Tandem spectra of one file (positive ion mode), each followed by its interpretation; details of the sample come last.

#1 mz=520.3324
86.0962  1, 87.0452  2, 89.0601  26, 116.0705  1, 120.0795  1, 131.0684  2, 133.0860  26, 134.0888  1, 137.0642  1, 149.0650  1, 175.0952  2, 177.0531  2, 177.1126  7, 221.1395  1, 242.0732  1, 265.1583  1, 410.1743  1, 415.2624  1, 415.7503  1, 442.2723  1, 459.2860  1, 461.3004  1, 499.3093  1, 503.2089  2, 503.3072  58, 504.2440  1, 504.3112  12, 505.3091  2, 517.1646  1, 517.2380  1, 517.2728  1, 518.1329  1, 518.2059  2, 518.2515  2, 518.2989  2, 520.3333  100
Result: Mass differences fit NH3 to 503.3072. Likely undecaethylene glycol, OCCOCCOCCOCCOCCOCCOCCOCCOCCOCCOCCO (C22H46O12, [M+NH4]+). Class: Organooxygen compounds. Eluted at 142 s.
Structure candidates for C22H46O12 [M+NH4]+, most likely first: undecaethylene glycol, OCCOCCOCCOCCOCCOCCOCCOCCOCCOCCOCCO, p=84% | something else, p=16%

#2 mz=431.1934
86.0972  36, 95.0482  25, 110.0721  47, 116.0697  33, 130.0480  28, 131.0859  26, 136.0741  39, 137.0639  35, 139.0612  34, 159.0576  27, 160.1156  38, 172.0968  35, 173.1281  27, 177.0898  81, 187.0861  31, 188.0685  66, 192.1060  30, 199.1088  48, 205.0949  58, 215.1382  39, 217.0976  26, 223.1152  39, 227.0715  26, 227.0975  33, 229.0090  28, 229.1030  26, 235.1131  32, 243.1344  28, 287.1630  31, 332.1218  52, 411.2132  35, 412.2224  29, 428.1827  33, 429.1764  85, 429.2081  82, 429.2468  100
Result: Low-mass fragments fit 131.0859 C10H11+, 116.0697 C5H10NO2+, 86.0972 C5H12N+. Eluted at 145 s.

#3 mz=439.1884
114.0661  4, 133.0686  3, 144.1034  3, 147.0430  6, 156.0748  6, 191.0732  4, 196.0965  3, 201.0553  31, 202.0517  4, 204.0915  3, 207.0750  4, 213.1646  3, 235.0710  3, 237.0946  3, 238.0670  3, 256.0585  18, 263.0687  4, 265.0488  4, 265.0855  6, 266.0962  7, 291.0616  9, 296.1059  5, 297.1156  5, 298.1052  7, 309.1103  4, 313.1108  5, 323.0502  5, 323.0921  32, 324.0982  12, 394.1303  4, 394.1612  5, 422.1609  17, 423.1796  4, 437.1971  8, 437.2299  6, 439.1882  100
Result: Mass differences fit NH3 to 422.1609, C2H7N to 394.1303. Ion formula probably C24H27N2O6+. A better scan would help confirm this. Eluted at 146 s.

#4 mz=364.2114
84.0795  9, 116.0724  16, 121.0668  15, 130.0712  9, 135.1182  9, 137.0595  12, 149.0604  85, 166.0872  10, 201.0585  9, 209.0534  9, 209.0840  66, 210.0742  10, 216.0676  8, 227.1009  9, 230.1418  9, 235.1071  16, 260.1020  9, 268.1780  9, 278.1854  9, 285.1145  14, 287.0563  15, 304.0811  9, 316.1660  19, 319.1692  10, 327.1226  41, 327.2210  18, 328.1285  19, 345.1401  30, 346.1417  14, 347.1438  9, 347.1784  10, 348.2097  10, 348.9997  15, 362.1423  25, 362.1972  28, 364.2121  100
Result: Ion C20H30NO5+, likely [M+H]+ of C20H29NO5; structure open. Eluted at 146 s.

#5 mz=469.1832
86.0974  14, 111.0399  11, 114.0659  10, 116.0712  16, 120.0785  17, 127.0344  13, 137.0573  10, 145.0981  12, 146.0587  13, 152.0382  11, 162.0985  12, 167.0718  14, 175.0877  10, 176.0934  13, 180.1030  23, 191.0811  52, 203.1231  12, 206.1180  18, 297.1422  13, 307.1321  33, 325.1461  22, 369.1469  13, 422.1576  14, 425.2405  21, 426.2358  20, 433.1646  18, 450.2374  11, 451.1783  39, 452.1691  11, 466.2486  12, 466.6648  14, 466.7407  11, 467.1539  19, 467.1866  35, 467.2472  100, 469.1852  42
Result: Mass differences fit C6H10O5 to 307.1321. Low-mass fragments fit 116.0712 C5H10NO2+, 86.0974 C5H12N+. Eluted at 148 s.

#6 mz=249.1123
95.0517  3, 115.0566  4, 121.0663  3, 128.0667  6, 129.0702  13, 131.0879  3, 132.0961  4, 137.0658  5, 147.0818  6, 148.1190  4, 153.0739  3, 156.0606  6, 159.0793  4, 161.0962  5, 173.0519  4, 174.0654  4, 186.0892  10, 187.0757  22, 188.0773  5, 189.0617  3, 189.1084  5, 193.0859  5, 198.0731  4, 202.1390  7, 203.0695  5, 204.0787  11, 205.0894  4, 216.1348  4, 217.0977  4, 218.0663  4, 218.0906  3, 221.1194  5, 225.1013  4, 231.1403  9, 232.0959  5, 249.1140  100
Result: Mass differences fit C2H6O to 203.0695. Ion formula probably C14H17O4+. Eluted at 149 s.

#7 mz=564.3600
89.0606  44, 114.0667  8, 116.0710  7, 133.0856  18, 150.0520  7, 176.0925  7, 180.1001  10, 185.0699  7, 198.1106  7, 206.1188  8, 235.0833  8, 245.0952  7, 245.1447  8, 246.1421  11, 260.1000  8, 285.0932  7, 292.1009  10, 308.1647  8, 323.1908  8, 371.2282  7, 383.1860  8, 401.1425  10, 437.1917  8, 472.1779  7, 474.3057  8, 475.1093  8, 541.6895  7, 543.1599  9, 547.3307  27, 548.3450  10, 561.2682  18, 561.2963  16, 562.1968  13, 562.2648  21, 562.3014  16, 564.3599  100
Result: Mass differences fit NH3 to 547.3307. Ion formula probably C24H54NO13+. Eluted at 150 s.

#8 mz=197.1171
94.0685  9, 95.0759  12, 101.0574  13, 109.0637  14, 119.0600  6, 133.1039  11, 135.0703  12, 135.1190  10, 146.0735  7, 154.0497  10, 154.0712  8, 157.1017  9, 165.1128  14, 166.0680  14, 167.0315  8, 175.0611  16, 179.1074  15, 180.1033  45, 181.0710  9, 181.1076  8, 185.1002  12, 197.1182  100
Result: Mass differences fit H2O to 179.1074. Ion formula probably C11H17O3+. Much of the strong signal is not assigned to this ion. Eluted at 151 s.

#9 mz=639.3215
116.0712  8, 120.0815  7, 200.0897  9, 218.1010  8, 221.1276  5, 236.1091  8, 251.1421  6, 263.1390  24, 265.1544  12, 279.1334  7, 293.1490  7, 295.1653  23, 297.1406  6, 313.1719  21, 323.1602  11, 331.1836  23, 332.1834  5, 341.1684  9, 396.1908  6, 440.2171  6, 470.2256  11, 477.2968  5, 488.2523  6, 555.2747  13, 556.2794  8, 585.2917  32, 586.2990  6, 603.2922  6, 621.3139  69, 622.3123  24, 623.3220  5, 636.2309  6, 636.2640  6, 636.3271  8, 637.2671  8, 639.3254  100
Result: Mass differences fit 3 H2O to 585.2917. Low-mass fragments fit 120.0815 C8H10N+, 116.0712 C5H10NO2+. Eluted at 151 s.

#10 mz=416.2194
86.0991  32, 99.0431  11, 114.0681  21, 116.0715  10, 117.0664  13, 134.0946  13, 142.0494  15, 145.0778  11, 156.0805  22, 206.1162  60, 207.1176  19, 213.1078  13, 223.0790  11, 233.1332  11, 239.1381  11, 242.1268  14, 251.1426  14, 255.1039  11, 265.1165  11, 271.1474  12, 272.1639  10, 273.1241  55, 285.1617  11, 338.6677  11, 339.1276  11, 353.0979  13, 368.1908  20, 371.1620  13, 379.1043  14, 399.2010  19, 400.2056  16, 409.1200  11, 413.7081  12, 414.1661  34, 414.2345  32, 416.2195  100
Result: Mass differences fit C2H7N to 371.1620. Low-mass fragments fit 156.0805 C11H10N+, 142.0494 C6H8NO3+, 116.0715 C5H10NO2+. Eluted at 153 s.

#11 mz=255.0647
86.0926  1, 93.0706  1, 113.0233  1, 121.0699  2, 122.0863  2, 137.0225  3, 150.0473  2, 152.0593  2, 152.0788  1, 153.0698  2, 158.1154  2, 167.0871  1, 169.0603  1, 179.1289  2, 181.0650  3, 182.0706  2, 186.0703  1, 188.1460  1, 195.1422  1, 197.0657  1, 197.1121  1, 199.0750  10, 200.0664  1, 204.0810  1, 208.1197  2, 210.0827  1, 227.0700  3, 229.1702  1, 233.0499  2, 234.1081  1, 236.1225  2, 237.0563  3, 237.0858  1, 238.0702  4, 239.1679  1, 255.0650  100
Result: Mass differences fit CO to 227.0700, C2H2O3 to 181.0650. Low-mass fragments fit 113.0233 C5H5O3+, 93.0706 C7H9+. Eluted at 154 s.

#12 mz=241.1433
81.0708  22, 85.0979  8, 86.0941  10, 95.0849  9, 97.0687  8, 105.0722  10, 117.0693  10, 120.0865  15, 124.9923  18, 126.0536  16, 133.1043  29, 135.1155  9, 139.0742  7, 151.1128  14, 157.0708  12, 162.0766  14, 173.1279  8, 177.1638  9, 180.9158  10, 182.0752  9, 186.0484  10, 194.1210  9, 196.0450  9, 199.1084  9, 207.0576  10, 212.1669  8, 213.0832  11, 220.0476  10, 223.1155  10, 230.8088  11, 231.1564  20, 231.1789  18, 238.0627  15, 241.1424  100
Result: Mass differences fit C6H10O4 to 95.0849. Ion formula probably C13H21O4+. A better scan would help confirm this. Much of the strong signal is not assigned to this ion. Eluted at 158 s.

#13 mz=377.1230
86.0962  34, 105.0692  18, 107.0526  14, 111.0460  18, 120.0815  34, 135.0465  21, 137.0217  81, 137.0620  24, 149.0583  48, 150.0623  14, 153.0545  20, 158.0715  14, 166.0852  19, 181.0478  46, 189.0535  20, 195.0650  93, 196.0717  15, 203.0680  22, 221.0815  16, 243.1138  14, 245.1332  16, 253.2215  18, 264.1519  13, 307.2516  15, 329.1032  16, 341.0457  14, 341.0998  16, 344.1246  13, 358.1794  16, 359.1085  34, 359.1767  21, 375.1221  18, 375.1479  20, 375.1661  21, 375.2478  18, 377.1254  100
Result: Mass differences fit 2 H2O to 341.0998. Low-mass fragments fit 120.0815 C8H10N+, 86.0962 C5H12N+. Eluted at 159 s.

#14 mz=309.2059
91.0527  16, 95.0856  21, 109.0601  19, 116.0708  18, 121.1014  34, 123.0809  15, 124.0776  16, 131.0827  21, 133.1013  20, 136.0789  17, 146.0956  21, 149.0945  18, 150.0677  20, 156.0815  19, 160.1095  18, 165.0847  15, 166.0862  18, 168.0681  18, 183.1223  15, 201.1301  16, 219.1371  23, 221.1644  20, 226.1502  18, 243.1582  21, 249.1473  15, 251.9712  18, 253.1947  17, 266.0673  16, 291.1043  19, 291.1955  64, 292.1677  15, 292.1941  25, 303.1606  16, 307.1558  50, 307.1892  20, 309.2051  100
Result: Mass differences fit H2O to 291.1955. Ion formula probably C18H29O4+. Much of the strong signal is not assigned to this ion. Eluted at 159 s.

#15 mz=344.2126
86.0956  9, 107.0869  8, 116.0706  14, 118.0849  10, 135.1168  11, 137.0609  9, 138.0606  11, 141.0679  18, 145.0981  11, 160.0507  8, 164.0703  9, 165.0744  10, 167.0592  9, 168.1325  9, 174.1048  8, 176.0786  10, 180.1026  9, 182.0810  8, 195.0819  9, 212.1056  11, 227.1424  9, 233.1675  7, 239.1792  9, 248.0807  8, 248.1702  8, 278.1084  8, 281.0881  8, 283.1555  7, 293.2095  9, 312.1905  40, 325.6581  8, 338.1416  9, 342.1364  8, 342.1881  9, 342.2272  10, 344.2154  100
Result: Low-mass fragments fit 135.1168 C10H15+, 116.0706 C5H10NO2+, 86.0956 C5H12N+. Eluted at 159 s.

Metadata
Source: Mus musculus
Mass spectrometer: maXis
Sample: material: cecum; treatment: poly I:C, Streptococcus
Title: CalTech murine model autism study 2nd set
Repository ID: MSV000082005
